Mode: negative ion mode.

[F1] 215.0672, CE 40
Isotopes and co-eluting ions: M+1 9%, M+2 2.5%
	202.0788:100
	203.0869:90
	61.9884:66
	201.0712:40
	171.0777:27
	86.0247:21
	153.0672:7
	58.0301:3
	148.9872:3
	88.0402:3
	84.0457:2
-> Mass differences fit CO2 to 171.0777, C5H7NO3 to 86.0247. RT = 154 s

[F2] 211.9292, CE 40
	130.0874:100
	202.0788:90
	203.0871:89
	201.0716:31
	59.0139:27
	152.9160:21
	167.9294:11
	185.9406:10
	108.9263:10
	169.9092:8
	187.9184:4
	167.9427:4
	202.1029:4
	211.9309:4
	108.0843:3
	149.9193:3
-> Not annotated. The spectrum may be mixed. RT = 154 s

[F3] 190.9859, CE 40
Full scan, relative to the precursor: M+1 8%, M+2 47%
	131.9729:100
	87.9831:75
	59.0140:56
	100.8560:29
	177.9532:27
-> Likely inorganic or metal-containing ion. Estimated probability 0.65. RT = 155 s

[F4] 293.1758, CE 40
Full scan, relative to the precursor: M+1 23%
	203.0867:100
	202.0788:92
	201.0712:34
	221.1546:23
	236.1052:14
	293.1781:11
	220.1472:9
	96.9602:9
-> Ion formula probably C17H25O4-. Much of the strong signal is not assigned to this ion. RT = 155 s

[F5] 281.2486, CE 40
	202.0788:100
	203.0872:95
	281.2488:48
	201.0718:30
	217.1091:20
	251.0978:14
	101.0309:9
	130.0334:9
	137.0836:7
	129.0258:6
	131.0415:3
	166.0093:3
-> Composition C18H33O2-; not identified further. Much of the strong signal is not assigned to this ion. The spectrum may be mixed. RT = 155 s

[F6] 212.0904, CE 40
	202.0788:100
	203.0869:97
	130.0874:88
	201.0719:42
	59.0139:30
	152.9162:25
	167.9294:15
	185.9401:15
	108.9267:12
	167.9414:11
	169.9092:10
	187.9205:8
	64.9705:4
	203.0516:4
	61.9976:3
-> Not annotated. The spectrum may be mixed. RT = 156 s

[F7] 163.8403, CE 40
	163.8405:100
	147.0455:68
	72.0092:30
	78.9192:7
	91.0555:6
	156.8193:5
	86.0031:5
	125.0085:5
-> Unassigned. The spectrum may be mixed. RT = 157 s

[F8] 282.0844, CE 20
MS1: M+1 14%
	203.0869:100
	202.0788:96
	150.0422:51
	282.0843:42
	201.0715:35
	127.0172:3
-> Ion formula probably C10H12N5O5-. Much of the strong signal is not assigned to this ion. RT = 157 s

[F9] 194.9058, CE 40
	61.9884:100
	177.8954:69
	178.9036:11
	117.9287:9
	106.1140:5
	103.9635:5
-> Likely inorganic or metal-containing ion. Estimated probability 0.80. RT = 157 s

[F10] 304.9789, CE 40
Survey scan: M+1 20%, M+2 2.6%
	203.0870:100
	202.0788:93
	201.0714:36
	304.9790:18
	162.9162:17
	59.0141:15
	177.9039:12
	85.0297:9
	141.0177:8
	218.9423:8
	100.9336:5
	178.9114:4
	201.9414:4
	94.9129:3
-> Not annotated. RT = 158 s

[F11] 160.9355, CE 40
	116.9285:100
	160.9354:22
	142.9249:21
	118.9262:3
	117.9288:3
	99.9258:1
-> Likely inorganic or metal-containing ion. Estimated probability 0.80. RT = 158 s

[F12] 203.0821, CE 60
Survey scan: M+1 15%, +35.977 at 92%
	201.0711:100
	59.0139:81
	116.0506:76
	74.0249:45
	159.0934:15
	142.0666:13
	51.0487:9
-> Mass differences fit CO2 to 159.0934. RT = 159 s

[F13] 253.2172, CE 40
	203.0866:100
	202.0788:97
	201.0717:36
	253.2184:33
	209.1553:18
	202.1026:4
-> Likely formula C16H30O2 ([M-H]-, ion C16H29O2-). Much of the strong signal is not assigned to this ion. The spectrum may be mixed. RT = 159 s

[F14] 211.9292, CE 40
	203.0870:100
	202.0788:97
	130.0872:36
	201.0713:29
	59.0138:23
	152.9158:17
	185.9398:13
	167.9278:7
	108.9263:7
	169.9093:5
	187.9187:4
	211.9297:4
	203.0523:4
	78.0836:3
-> Unknown. The spectrum may be mixed. RT = 159 s

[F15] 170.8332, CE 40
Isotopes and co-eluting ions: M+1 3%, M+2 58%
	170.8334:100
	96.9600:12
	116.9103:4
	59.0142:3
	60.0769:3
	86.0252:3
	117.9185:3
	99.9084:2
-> Likely inorganic or metal-containing ion. Estimated probability 0.65. RT = 161 s

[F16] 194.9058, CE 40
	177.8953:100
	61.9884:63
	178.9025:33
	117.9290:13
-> Likely inorganic or metal-containing ion. Estimated probability 0.80. RT = 162 s

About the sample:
Acquired on: Thermo Orbitrap Exploris 120
Run type: pooled QC
Sample: material: Colon; chromatography: HILIC; Atlantis Premier BEH Z-HILIC Column (2.1 × 100 mm, 1.7 μm)
Study: Metabolic Flux Analysis of Glycolysis and the Pentose Phosphate Pathway Using U-¹³C-Glucose Stable Isotope Tracing in WT type and TIGAR-knockout HIEC-6 cells
Accession: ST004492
